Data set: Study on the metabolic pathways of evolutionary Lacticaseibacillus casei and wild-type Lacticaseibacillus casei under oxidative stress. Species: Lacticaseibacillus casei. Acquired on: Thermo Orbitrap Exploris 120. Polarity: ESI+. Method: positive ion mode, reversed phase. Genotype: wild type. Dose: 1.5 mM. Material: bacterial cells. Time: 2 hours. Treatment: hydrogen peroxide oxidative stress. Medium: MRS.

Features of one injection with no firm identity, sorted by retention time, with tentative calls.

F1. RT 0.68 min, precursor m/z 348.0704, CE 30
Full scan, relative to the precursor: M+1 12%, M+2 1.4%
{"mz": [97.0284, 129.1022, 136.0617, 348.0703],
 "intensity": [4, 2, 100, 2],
 "ion": ["C5H5O2+", "", "C5H6N5+", "precursor"]}
[M+H]+ of C10H14N5O7P; a weak lead is adenosine 5'-monophosphate, Nc1ncnc2c1ncn2C1OC(COP(=O)(O)O)C(O)C1O or something close to it.
Ranked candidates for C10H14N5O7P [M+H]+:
  adenosine 5'-monophosphate, Nc1ncnc2c1ncn2C1OC(COP(=O)(O)O)C(O)C1O (48%)
  2'-Adenylic acid, Nc1ncnc2c1ncn2C1OC(CO)C(O)C1OP(=O)(O)O (6%)
  7-(5-O-phosphono-ribofuranosyl)-7H-purin-2-amine, N=c1nc2ncn(C3OC(COP(=O)(O)O)C(O)C3O)c2c[nH]1 (5%)
  3'-AMP, Nc1ncnc2c1ncn2C1OC(CO)C(OP(=O)(O)O)C1O (4%)
  Alpha-adenosine monophosphate, Nc1ncnc2ncn(C3OC(COP(=O)(O)O)C(O)C3O)c12 (4%)
  something else (33%)

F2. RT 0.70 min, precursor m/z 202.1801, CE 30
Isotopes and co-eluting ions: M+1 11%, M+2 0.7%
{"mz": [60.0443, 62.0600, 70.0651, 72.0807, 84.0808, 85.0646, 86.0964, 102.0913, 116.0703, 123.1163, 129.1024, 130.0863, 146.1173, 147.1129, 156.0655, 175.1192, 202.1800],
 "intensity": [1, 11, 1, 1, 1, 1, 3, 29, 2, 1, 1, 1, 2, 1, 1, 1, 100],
 "ion": ["", "C2H8NO+", "", "", "", "C5H9O+", "C5H12N+", "C5H12NO+", "C5H10NO2+ (C6H14 lost)", "C9H15+ (C2H9NO2 lost)", "", "", "C7H16NO2+ (C4H8 lost)", "", "", "", "precursor"]}
[M+H]+ of C11H23NO2, probably 4-Hydroxy-1-(2-hydroxyethyl)-2,2,6,6-tetramethylpiperidine, CC1(C)CC(O)CC(C)(C)N1CCO. Class: Piperidines.
Ranked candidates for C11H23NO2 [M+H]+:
  4-Hydroxy-1-(2-hydroxyethyl)-2,2,6,6-tetramethylpiperidine, CC1(C)CC(O)CC(C)(C)N1CCO (77%)
  1-(2-hydroxyethyl)-2,2,5,6-tetramethylpiperidin-4-ol, CC1C(O)CC(C)(C)N(CCO)C1C (4%)
  1-(2-hydroxyethyl)-2,2,5,5-tetramethylpiperidin-4-ol, CC1(C)CN(CCO)C(C)(C)CC1O (4%)
  something else (15%)

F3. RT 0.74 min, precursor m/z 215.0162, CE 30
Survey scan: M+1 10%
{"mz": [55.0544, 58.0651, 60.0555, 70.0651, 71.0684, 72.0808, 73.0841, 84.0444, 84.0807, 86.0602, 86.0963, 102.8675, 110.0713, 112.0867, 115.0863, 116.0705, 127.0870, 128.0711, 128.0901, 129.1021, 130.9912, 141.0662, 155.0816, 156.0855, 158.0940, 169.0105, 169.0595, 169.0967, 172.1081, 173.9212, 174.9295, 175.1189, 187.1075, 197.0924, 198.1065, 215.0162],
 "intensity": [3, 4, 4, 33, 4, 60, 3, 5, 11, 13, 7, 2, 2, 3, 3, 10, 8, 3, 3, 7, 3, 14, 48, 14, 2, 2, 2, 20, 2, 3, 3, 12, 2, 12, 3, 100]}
Unassigned.

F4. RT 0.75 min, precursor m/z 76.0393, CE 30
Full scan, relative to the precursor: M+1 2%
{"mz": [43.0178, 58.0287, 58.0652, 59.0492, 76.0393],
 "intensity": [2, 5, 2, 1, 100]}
Tentatively Acetohydroxamic acid, CC(=O)NO (C2H5NO2, [M+H]+).

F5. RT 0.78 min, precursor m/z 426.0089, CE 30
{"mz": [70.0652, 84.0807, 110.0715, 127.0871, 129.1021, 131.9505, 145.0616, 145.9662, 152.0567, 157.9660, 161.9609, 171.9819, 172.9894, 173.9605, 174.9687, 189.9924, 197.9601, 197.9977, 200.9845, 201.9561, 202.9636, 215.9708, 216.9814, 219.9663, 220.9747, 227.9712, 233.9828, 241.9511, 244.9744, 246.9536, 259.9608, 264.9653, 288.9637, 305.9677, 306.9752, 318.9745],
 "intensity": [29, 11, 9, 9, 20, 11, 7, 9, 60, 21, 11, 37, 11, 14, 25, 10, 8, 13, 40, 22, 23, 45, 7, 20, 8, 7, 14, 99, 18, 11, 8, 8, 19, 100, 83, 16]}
Likely inorganic or metal-containing ion.

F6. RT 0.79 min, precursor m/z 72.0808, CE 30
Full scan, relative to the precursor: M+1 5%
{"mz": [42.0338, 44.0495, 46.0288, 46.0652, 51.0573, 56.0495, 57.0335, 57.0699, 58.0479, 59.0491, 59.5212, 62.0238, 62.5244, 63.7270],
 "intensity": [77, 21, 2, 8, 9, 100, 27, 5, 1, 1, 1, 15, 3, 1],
 "ion": ["C2H4N+ (C2H6 lost)", "C2H6N+ (C2H4 lost)", "", "C2H8N+ (C2H2 lost)", "", "C3H6N+ (CH4 lost)", "", "", "", "", "", "", "", ""]}
C4H10N+; most likely C4H9N as [M+H]+. No structure assigned. Class: Organonitrogen compounds.
Ranked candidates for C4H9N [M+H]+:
  N-methylpropan-2-imine, CN=C(C)C (6%)
  Pyrrolidine, C1CCNC1 (3%)
  N,N-dimethylethenamine, C=CN(C)C (in silico) (3%)
  1,2-dimethylaziridine, CC1CN1C (3%)
  something else (85%)

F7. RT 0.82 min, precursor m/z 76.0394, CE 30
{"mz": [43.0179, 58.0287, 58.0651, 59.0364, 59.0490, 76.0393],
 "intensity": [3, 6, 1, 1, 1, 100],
 "ion": ["", "C2H4NO+ (H2O lost)", "", "", "", "precursor"]}
Tentatively Acetohydroxamic acid, CC(=O)NO (C2H5NO2, [M+H]+). Class: Carboxylic acids and derivatives.
Ranked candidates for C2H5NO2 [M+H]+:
  Acetohydroxamic acid, CC(=O)NO (54%)
  Glycine, NCC(=O)O (6%)
  something else (40%)

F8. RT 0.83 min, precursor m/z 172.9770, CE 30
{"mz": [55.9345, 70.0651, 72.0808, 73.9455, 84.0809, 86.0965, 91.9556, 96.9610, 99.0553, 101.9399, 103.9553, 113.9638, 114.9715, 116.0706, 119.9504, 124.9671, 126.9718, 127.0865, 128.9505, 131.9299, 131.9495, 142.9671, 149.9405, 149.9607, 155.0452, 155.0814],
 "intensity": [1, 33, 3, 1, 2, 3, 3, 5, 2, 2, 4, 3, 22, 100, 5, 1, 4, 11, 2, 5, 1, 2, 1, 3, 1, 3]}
No confident match or formula. The spectrum may be mixed.

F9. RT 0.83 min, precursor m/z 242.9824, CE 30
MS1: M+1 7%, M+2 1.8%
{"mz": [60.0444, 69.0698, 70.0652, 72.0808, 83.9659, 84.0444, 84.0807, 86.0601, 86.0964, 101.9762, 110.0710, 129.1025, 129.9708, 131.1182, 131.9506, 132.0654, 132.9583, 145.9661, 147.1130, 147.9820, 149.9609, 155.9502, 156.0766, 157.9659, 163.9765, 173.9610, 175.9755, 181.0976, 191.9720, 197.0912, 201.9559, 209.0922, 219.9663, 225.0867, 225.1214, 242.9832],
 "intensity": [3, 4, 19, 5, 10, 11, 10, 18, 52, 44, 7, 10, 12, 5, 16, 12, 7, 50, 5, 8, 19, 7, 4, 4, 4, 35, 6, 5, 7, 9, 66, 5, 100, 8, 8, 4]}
Likely metal adduct ion.

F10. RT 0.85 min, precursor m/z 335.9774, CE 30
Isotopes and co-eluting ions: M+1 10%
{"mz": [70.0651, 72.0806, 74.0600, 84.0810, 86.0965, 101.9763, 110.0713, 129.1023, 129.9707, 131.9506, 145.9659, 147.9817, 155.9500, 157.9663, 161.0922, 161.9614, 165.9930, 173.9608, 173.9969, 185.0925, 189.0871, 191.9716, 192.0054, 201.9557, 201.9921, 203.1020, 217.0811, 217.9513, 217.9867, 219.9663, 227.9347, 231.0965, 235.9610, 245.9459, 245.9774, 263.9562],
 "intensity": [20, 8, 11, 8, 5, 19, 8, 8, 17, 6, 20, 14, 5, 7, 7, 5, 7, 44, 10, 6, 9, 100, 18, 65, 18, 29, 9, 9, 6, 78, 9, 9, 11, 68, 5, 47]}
Low-mass fragments fit 129.1023 C6H13N2O+, 110.0713 C5H8N3+, 86.0965 C5H12N+, 84.0810 C5H10N+, 74.0600 C3H8NO+, 72.0806 C4H10N+, 70.0651 C4H8N+.

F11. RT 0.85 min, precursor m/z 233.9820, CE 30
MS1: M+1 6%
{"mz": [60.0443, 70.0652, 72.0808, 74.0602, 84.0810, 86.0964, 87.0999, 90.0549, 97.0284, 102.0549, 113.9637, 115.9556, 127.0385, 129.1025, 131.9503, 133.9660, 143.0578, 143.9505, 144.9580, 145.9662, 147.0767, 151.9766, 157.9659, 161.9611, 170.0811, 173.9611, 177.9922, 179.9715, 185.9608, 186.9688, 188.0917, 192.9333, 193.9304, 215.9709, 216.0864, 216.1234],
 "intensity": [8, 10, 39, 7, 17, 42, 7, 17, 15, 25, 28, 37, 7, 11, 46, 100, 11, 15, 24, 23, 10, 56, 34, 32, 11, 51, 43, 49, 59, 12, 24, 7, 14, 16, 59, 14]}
Likely metal adduct ion.

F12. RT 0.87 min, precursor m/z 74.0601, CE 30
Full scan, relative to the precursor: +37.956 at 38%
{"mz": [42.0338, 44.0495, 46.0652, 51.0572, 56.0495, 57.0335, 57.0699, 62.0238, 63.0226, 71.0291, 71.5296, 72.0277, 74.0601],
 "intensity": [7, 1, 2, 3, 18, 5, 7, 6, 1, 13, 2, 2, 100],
 "ion": ["C2H4N+ (CH4O lost)", "C2H6N+ (CH2O lost)", "C2H8N+ (CO lost)", "", "C3H6N+ (H2O lost)", "C3H5O+ (NH3 lost)", "", "", "", "", "", "", "precursor"]}
C3H8NO+; most likely C3H7NO as [M+H]+. No structure assigned.
Ranked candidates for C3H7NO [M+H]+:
  2-aminoprop-2-en-1-ol, C=C(N)CO (8%)
  Aminoacetone, CC(=O)CN (5%)
  Acetone oxime, CC(C)=NO (4%)
  something else (83%)

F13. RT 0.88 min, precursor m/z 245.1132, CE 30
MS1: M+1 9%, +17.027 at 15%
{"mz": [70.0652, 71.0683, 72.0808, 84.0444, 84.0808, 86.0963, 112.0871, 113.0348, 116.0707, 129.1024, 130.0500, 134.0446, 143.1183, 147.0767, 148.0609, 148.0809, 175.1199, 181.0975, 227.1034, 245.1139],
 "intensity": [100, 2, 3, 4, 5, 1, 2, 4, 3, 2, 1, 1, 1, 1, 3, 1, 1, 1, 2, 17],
 "ion": ["C4H8N+", "", "", "", "C5H10N+", "", "", "", "", "", "", "", "", "", "", "", "", "", "", "precursor"]}
[M+H]+ of C10H16N2O5; a weak lead is Prolylglutamic acid, O=C(O)CCC(NC(=O)C1CCCN1)C(=O)O or something close to it. Class: Carboxylic acids and derivatives.
Ranked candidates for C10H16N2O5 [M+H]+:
  Prolylglutamic acid, O=C(O)CCC(NC(=O)C1CCCN1)C(=O)O (53%)
  something else (47%)

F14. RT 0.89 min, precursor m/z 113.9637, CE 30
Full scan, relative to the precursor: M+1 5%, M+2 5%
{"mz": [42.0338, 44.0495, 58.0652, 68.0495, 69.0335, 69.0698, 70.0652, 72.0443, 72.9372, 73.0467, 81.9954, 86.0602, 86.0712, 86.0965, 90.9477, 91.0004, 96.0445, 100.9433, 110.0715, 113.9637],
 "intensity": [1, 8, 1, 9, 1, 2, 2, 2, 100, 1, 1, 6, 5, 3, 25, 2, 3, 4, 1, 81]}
Probably not a sample metabolite as such: iron adduct ion, FeC2H4NO+.

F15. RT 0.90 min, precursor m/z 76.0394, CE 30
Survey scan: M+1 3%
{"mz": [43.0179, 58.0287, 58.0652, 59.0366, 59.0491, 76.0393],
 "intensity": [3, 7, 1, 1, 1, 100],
 "ion": ["", "C2H4NO+ (H2O lost)", "", "", "", "precursor"]}
[M+H]+ of C2H5NO2; a weak lead is Acetohydroxamic acid, CC(=O)NO or something close to it. Class: Carboxylic acids and derivatives.
Ranked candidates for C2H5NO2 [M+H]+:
  Acetohydroxamic acid, CC(=O)NO (33%)
  Glycine, NCC(=O)O (6%)
  something else (61%)
